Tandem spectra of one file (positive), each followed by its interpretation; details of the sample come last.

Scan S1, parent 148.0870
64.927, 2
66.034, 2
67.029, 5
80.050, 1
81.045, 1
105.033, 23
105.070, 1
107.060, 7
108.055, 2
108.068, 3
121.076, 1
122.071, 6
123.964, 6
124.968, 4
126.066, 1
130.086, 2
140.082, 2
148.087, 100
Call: Tentative composition C8H10N3+. It comes off at 571 s.

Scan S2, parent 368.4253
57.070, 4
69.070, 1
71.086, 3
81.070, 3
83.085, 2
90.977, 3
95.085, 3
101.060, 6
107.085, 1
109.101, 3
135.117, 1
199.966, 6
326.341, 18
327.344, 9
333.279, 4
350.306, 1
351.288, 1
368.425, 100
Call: Fragments with one fitting formula: 135.117 C10H15+, 109.101 C8H13+, 107.085 C8H11+, 101.060 C5H9O2+, 95.085 C7H11+, 83.085 C6H11+, 81.070 C6H9+, 71.086 C5H11+, 69.070 C5H9+, 57.070 C4H9+. It comes off at 572 s.

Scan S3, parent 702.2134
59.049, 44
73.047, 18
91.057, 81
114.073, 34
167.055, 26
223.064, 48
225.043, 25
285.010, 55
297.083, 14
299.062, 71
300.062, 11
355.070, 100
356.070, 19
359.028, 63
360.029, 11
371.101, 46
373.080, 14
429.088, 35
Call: Reads as siloxane background ion. Confidence 0.95. It comes off at 573 s.

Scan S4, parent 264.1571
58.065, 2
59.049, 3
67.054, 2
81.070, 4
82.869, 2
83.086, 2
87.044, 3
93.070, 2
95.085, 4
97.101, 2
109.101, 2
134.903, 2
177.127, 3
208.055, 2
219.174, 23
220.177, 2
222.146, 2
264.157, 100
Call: Neutral losses: C2H2O to 222.146. Fragments with one fitting formula: 109.101 C8H13+, 97.101 C7H13+, 95.085 C7H11+, 93.070 C7H9+, 87.044 C4H7O2+, 83.086 C6H11+, 81.070 C6H9+, 67.054 C5H7+, 59.049 C3H7O+, 58.065 C3H8N+. It comes off at 570 s.

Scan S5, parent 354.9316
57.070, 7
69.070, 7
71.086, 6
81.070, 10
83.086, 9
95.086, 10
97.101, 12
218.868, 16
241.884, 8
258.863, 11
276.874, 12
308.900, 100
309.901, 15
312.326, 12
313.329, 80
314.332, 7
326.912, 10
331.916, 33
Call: Reads as inorganic or metal-containing ion. A better scan would help confirm this. Confidence 0.78. It comes off at 562 s.

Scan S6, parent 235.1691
57.070, 21 "C4H9+ loss of C11H14O2"
73.029, 19 "C3H5O2+ loss of C12H18"
73.065, 7 "C4H9O+ loss of C11H14O"
81.070, 8 "C6H9+ loss of C9H14O2"
95.085, 11 "C7H11+ loss of C8H12O2"
101.060, 21 "C5H9O2+ loss of C10H14"
109.101, 7 "C8H13+ loss of C7H10O2"
113.060, 63 "C6H9O2+ loss of C9H14"
124.087, 36
136.088, 7 "C9H12O+•"
148.086, 8
151.098, 6
175.148, 8 "C13H19+ loss of C2H4O2"
176.081, 10
179.107, 10 "C11H15O2+ loss of C4H8"
193.108, 8
195.088, 40
235.168, 100 "C15H23O2+ (precursor)"
Call: Tentative composition C15H23O2+. This spectrum alone may not be enough to confirm it. Confidence 0.73. It comes off at 569 s.
Possible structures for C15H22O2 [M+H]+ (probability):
3,5-Ditert-butyl-4-hydroxybenzaldehyde, CC(C)(C)c1cc(C=O)cc(C(C)(C)C)c1O (10%)
3,5-Di-tert-butylbenzoic acid, CC(C)(C)c1cc(C(=O)O)cc(C(C)(C)C)c1 (3%)
not listed (87%)

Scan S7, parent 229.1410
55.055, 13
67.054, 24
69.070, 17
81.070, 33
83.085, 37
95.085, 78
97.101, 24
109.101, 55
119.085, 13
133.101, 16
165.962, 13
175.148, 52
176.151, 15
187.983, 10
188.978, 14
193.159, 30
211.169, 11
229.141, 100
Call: Unassigned. It comes off at 563 s.

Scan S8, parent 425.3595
57.070, 1 "C4H9+"
69.070, 1 "C5H9+"
71.086, 1 "C5H11+"
74.096, 1
81.070, 1 "C6H9+"
89.060, 3
95.086, 1 "C7H11+"
97.101, 1 "C7H13+"
101.060, 1 "C5H9O2+"
115.964, 1
133.085, 1
184.984, 1
212.020, 1
286.780, 1
361.819, 1
376.758, 1
385.349, 1
425.360, 100 "C24H50NaO4+ (precursor)"
Call: Likely formula C24H50O4 ([M+Na]+, ion C24H50NaO4+). A better scan would help confirm this. Confidence 0.75. It comes off at 569 s.

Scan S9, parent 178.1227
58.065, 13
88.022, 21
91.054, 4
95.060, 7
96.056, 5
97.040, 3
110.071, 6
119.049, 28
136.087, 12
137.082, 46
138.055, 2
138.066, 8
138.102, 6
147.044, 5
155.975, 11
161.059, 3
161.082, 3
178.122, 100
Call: Likely formula C11H16NO ([M]+, ion C11H16NO+). It comes off at 569 s.

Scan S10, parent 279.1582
57.070, 13 "C4H9+"
59.049, 4
69.070, 4
71.086, 3
81.070, 7 "C6H9+ loss of C10H14O4"
83.086, 8 "C6H11+ loss of C10H12O4"
87.044, 3
90.977, 9
95.086, 7 "C7H11+ loss of C9H12O4"
109.101, 4
149.023, 100 "C8H5O3+ loss of C8H18O"
150.027, 3
167.034, 7 "C8H7O4+ loss of C8H16"
190.051, 2
217.148, 3
219.057, 10
234.147, 8
279.159, 9 "C16H23O4+ (precursor)"
Call: Tentatively Dibutyl phthalate, CCCCOC(=O)c1ccccc1C(=O)OCCCC or a related isomer (C16H22O4, [M+H]+). Confidence 0.64. It comes off at 564 s.
Possible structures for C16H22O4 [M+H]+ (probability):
Dibutyl phthalate, CCCCOC(=O)c1ccccc1C(=O)OCCCC (64%)
Diisobutyl phthalate, CC(C)COC(=O)c1ccccc1C(=O)OCC(C)C (8%)
not listed (28%)

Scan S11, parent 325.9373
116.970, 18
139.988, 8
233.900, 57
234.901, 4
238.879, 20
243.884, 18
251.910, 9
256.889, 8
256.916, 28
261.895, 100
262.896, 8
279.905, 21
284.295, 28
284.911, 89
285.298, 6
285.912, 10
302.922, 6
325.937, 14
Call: Reads as inorganic or metal-containing ion. Confidence 0.80. It comes off at 569 s.

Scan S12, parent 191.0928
93.070, 8 "C7H9+ loss of C2H2N4O"
107.086, 9
108.056, 12 "C5H6N3+ loss of C4H5NO"
108.904, 17
109.076, 8 "C6H9N2+ loss of C3H2N2O"
123.964, 9
146.980, 8
148.087, 16 "C8H10N3+ loss of HNCO"
149.023, 30
149.082, 60 "C7H9N4+ loss of C2H2O"
149.931, 11
150.066, 27 "C7H8N3O+ loss of C2H3N"
150.077, 10
150.102, 15
151.097, 12
173.082, 9 "C9H9N4+ loss of H2O"
173.133, 17
191.092, 100 "C9H11N4O+ (precursor)"
Call: Tentative composition C9H11N4O+. Confidence 0.80. It comes off at 566 s.

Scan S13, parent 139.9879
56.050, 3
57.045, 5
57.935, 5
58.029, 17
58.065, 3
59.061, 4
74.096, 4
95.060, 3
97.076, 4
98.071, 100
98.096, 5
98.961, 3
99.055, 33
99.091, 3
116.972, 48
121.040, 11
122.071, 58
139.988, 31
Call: Unassigned. It comes off at 571 s.

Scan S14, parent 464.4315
57.070, 45 "C4H9+"
59.049, 7 "C3H7O+"
71.086, 53 "C5H11+"
83.085, 5 "C6H11+"
85.101, 33 "C6H13+"
89.060, 100
97.101, 6 "C7H13+"
107.070, 7 "C4H11O3+"
109.101, 4
117.091, 5 "C6H13O2+"
133.086, 39
151.097, 4
171.138, 15 "C10H19O2+"
177.113, 11
195.123, 26 "C8H19O5+"
228.831, 4
424.451, 16
447.404, 38 "C26H55O5+ loss of NH3"
Call: Tentatively 2-[2-[2-(2-octadecoxyethoxy)ethoxy]ethoxy]ethanol, CCCCCCCCCCCCCCCCCCOCCOCCOCCOCCO or a related isomer (C26H54O5, [M+NH4]+). Confidence 0.52. It comes off at 568 s.
Possible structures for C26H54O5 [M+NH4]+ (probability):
2-[2-[2-(2-octadecoxyethoxy)ethoxy]ethoxy]ethanol, CCCCCCCCCCCCCCCCCCOCCOCCOCCOCCO (42%)
not listed (58%)

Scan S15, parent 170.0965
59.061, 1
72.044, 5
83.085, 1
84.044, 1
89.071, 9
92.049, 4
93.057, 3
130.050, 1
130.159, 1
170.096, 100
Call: Composition C12H12N+; not identified further. Possibly formed in the source. It comes off at 571 s.

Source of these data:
Acquired on: Q Exactive
Study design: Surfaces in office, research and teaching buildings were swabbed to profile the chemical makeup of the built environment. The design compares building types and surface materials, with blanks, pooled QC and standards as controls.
Method: C18 positive ESI Q Exactive Plus
Run type: blank
Data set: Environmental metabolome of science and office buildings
